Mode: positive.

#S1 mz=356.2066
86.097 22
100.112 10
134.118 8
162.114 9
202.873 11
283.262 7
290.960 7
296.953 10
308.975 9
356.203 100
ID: Fragments with one fitting formula: 134.118 C6H16NO2+, 100.112 C6H14N+, 86.097 C5H12N+. Retention time: 18.7 min. Collision energy 32.

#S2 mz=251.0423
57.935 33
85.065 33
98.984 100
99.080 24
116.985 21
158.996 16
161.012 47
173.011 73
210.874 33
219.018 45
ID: Fragments with one fitting formula: 99.080 C6H11O+, 85.065 C5H9O+. The spectrum may be mixed. Retention time: 18.7 min. Collision energy 32.

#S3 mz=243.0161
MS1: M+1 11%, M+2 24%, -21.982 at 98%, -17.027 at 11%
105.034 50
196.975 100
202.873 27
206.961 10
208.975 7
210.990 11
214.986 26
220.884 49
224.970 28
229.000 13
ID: Reads as inorganic or metal-containing ion. (p = 0.80). Retention time: 18.7 min. Collision energy 32.

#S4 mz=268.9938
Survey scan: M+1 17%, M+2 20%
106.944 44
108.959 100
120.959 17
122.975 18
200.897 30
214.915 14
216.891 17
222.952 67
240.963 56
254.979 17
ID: Reads as inorganic or metal-containing ion. (p = 0.80). Retention time: 18.7 min. Collision energy 32.

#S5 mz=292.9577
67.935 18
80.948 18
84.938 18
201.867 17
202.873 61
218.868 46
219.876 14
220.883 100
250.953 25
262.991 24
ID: Reads as inorganic or metal-containing ion. (p = 0.80) The spectrum may be mixed. Retention time: 18.7 min. Collision energy 32.

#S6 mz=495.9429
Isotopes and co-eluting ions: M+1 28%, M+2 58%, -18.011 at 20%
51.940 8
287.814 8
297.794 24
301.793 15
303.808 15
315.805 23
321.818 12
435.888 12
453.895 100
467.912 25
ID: Reads as inorganic or metal-containing ion. (p = 0.80). Retention time: 18.7 min. Collision energy 32.

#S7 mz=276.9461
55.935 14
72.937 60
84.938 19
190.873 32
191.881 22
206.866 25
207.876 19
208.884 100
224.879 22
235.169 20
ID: Reads as inorganic or metal-containing ion. (p = 0.80). Retention time: 18.7 min. Collision energy 32.

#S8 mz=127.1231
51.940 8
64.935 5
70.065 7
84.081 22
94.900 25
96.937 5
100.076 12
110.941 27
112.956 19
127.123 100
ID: Tentative composition C7H15N2+. Another ion of the same compound would help confirm this. The spectrum may be mixed. Retention time: 18.8 min. Collision energy 32.

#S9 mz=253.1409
74.937 28
87.081 59 C5H11O+
98.984 21
141.055 21 C7H9O3+
179.107 9 C11H15O2+ (loss of CH7NaO2)
197.118 49 C11H17O3+ (loss of CH5NaO)
210.883 23
211.883 14
228.896 10
253.142 100 C12H22NaO4+ (precursor)
ID: Tentative composition C12H22NaO4+. This spectrum alone may not be enough to confirm it. (p = 0.71) The spectrum may be mixed. Retention time: 18.7 min. Collision energy 32.

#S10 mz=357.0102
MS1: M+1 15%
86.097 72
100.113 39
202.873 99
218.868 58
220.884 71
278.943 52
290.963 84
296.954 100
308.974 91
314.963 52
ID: Reads as inorganic or metal-containing ion. (p = 0.80). Retention time: 18.7 min. Collision energy 32.

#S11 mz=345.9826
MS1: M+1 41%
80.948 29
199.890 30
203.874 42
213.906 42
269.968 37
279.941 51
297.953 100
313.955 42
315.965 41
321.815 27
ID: Reads as inorganic or metal-containing ion. (p = 0.80). Retention time: 18.8 min. Collision energy 32.

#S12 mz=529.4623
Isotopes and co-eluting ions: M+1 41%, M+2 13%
57.070 33 C4H9+
71.086 19 C5H11+
85.101 10 C6H13+
149.059 14 C9H9O2+
179.106 15 C11H15O2+
219.174 89 C15H23O+
233.190 10 C16H25O+
235.169 100 C15H23O2+
487.451 32 C33H59O2+ (loss of C2H2O)
529.463 62 C35H61O3+ (precursor)
ID: Tentative composition C35H61O3+. (p = 0.69). Retention time: 18.8 min. Collision energy 32.
Possible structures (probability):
- CCCCCCCCCCCCCCCCCCOC(=O)CC(O)c1cc(C(C)(C)C)c(O)c(C(C)(C)C)c1 as [M+H-H2O]+, p=30%
- CCCCCCCCCCCCCCCCCCOC(=O)C=Cc1cc(C(C)(C)C)c(O)c(C(C)(C)C)c1 as [M+H]+, p=12%
- something else, p=58%

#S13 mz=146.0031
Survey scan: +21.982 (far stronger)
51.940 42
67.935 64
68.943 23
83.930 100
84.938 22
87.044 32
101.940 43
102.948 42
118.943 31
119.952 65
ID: Reads as inorganic or metal-containing ion. (p = 0.80). Retention time: 18.8 min. Collision energy 32.

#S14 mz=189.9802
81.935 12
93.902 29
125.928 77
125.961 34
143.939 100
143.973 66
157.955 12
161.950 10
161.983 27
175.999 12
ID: Reads as inorganic or metal-containing ion. (p = 0.80) The spectrum may be mixed. Retention time: 18.8 min. Collision energy 32.

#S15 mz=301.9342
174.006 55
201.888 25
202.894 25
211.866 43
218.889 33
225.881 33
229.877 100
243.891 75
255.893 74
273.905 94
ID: Reads as inorganic or metal-containing ion. (p = 0.80) The spectrum may be mixed. Retention time: 18.8 min. Collision energy 32.

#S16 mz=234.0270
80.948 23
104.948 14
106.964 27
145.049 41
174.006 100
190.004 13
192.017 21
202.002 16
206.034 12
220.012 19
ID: Candidate ion formulas, none certain: C6H9N3O5P+, score 0.15. Losses from the precursor: CH4O to 202.002, C2H2O to 192.017, C2H4O2 to 174.006. Fragments with one fitting formula: 145.049 C6H9O4+. Retention time: 18.7 min. Collision energy 32.

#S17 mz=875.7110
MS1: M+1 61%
67.054 4 C5H7+
69.070 3 C5H9+
81.070 6 C6H9+
95.086 7 C7H11+
571.470 6 C35H64NaO4+
593.456 3
595.470 5 C37H64NaO4+
597.488 3
621.482 6
875.712 100 C55H96NaO6+ (precursor)
ID: C55H96NaO6+; most likely C55H96O6 as [M+Na]+. No structure assigned. Class: Glycerolipids. A better scan would help confirm this. (p = 0.86). Retention time: 18.7 min. Collision energy 32.

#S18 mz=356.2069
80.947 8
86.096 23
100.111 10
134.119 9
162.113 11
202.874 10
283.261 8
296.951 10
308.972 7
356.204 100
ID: Fragments with one fitting formula: 162.113 C7H16NO3+, 86.096 C5H12N+. Retention time: 18.8 min. Collision energy 32.

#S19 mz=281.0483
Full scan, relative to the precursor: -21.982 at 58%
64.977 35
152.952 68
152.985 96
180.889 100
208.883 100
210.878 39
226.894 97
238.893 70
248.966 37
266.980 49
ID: Reads as inorganic or metal-containing ion. (p = 0.80). Retention time: 18.7 min. Collision energy 32.

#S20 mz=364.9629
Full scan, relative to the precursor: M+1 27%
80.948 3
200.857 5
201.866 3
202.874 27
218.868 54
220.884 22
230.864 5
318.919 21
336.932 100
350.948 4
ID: Reads as inorganic or metal-containing ion. (p = 0.80). Retention time: 18.8 min. Collision energy 32.

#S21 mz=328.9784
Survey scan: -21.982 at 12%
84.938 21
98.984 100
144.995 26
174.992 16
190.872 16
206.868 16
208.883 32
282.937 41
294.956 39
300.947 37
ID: Reads as inorganic or metal-containing ion. (p = 0.80). Retention time: 18.7 min. Collision energy 32.

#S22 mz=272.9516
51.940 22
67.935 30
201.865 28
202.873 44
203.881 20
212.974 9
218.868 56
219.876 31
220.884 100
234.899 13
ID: Reads as inorganic or metal-containing ion. (p = 0.80) The spectrum may be mixed. Retention time: 18.7 min. Collision energy 32.

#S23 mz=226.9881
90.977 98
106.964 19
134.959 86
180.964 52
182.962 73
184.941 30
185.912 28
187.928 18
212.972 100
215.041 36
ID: Reads as inorganic or metal-containing ion. (p = 0.80) The spectrum may be mixed. Retention time: 18.7 min. Collision energy 32.

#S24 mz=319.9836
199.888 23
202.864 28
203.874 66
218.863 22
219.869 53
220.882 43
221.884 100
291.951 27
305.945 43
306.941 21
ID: Reads as inorganic or metal-containing ion. (p = 0.80). Retention time: 18.8 min. Collision energy 32.

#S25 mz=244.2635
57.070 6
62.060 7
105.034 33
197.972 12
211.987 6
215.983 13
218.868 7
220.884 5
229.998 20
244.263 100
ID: C15H34NO+; most likely C15H33NO as [M+H]+. No structure assigned. The spectrum may be mixed. Retention time: 18.7 min. Collision energy 32.

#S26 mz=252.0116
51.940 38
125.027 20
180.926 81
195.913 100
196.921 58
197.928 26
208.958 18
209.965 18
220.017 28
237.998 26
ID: Reads as inorganic or metal-containing ion. (p = 0.80). Retention time: 18.8 min. Collision energy 32.

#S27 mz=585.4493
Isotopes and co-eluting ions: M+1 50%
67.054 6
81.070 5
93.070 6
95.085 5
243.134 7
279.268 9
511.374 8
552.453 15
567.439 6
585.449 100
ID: Losses from the precursor: H2O to 567.439. Fragments with one fitting formula: 95.085 C7H11+, 93.070 C7H9+, 81.070 C6H9+, 67.054 C5H7+. Retention time: 18.7 min. Collision energy 32.

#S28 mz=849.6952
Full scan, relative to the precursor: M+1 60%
67.054 6 C5H7+
69.070 3 C5H9+
81.070 10 C6H9+
95.085 8 C7H11+
109.101 5 C8H13+
547.473 8 C35H63O4+
569.453 13 C35H62NaO4+
599.505 4 C39H67O4+
621.483 7
849.695 100 C53H94NaO6+ (precursor)
ID: Tentative composition C53H94NaO6+. Retention time: 18.8 min. Collision energy 32.

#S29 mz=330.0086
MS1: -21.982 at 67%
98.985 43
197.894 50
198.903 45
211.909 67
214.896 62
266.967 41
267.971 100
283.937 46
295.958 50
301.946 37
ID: Reads as inorganic or metal-containing ion. (p = 0.80). Retention time: 18.8 min. Collision energy 32.

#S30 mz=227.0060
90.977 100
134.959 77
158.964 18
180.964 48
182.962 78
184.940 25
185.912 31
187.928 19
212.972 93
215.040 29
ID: Reads as inorganic or metal-containing ion. (p = 0.80) The spectrum may be mixed. Retention time: 18.7 min. Collision energy 32.

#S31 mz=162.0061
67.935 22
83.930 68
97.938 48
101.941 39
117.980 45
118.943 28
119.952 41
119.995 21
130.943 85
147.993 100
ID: Reads as inorganic or metal-containing ion. (p = 0.80) The spectrum may be mixed. Retention time: 18.8 min. Collision energy 32.

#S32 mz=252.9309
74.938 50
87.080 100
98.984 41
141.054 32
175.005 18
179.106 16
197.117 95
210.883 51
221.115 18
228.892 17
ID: Losses from the precursor: C3H6 to 210.883. The spectrum may be mixed. Retention time: 18.8 min. Collision energy 32.

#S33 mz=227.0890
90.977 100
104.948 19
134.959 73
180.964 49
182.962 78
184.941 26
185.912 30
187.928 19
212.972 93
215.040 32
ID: Reads as inorganic or metal-containing ion. (p = 0.80) The spectrum may be mixed. Retention time: 18.8 min. Collision energy 32.

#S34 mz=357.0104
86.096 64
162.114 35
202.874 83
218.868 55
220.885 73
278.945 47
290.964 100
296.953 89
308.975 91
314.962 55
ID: Reads as inorganic or metal-containing ion. (p = 0.80). Retention time: 18.8 min. Collision energy 32.

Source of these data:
Sample origin: Homo sapiens
Mass spectrometer: Thermo Q Exactive HF-X Orbitrap
This injection: birth outcome: Not-live birth; clinical group: low semen quality; material: seminal plasma; seminal quality: LSQ; chromatography: Reversed phase; Acquity UPLC HSS T3 C18 (100 x 2.1mm, 1.8um)
Study: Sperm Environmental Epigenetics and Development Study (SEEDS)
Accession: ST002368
